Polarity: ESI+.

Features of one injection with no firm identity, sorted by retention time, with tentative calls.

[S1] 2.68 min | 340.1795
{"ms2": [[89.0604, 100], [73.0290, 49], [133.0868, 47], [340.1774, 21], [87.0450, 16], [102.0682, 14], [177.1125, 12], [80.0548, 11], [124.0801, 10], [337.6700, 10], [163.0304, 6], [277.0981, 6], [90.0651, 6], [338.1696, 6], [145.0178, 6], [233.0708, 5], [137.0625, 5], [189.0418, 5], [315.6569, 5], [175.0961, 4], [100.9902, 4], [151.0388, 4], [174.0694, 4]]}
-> By mass alone: 133.0868 C6H13O3+, 89.0604 C4H9O2+, 87.0450 C4H7O2+, 73.0290 C3H5O2+. Candidate ion formulas, none certain: C14H30NO6S+ 0.13.

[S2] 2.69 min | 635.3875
{"ms2": [[133.0866, 100, "C6H13O3+ (piece *CCOCCOCCO)"], [89.0605, 82, "C4H9O2+ (piece *CCOCCO)"], [177.1125, 37, "C8H17O4+ (piece *CCOCCOCCOCCO)"], [329.1492, 20], [134.0906, 8], [330.1487, 8], [175.0964, 7, "C8H15O4+"], [87.0451, 7, "C4H7O2+"], [221.1387, 6, "C10H21O5+ (piece *CCOCCOCCOCCOCCO)"], [180.0678, 5], [395.1119, 4]]}
-> [M+H]+ of C28H58O15, probably HO-PEG14-OH, OCCOCCOCCOCCOCCOCCOCCOCCOCCOCCOCCOCCOCCOCCO. Likely class: Organooxygen compounds.
Chance of each structure for C28H58O15 [M+H]+: HO-PEG14-OH, OCCOCCOCCOCCOCCOCCOCCOCCOCCOCCOCCOCCOCCOCCO: 0.79 | not listed: 0.21

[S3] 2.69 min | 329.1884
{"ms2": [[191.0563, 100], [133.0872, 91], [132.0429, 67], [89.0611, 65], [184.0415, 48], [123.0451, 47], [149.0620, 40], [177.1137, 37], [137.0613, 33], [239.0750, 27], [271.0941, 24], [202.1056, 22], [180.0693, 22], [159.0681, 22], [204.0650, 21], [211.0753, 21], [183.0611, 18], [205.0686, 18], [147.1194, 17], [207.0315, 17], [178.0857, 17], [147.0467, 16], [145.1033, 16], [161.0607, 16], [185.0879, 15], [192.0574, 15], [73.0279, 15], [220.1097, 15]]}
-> By mass alone: 123.0451 C7H7O2+, 73.0279 C3H5O2+.

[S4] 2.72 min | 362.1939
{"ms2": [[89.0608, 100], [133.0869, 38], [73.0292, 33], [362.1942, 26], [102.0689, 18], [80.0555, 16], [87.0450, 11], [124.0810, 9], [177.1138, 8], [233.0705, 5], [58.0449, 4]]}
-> By mass alone: 133.0869 C6H13O3+, 89.0608 C4H9O2+, 87.0450 C4H7O2+, 73.0292 C3H5O2+.

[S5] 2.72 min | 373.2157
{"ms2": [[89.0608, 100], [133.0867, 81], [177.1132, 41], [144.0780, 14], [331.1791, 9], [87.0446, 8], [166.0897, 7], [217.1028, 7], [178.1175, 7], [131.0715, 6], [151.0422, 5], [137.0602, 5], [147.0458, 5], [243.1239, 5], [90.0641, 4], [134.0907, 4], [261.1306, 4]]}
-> Likely magnesium adduct ion: MgC17H35NO4S+.

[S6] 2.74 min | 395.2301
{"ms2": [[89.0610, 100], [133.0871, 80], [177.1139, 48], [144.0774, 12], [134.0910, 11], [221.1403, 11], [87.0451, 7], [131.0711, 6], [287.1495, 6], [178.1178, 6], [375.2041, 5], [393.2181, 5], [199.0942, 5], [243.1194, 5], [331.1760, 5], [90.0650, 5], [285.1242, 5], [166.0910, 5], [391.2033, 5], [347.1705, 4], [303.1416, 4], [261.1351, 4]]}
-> Likely magnesium adduct ion: MgC18H33N3O5+.

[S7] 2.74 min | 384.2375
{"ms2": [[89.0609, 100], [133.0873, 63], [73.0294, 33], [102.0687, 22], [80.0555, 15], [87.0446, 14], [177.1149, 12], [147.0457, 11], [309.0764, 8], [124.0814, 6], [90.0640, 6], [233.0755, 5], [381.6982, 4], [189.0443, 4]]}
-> Candidate ion formulas, none certain: C20H34NO6+ 0.57. If C20H34NO6+: assigned ions: 133.0873 C6H13O3+, 89.0609 C4H9O2+, 87.0446 C4H7O2+, 73.0294 C3H5O2+.

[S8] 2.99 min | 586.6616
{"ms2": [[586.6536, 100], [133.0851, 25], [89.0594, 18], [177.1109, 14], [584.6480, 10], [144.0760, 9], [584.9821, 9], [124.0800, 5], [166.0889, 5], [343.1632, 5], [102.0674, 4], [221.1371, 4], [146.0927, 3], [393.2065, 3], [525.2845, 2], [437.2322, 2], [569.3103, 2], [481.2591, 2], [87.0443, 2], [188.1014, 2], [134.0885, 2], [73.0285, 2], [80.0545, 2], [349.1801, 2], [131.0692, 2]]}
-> By mass alone: 144.0760 C5H10N3O2+, 89.0594 C4H9O2+, 87.0443 C4H7O2+, 73.0285 C3H5O2+.
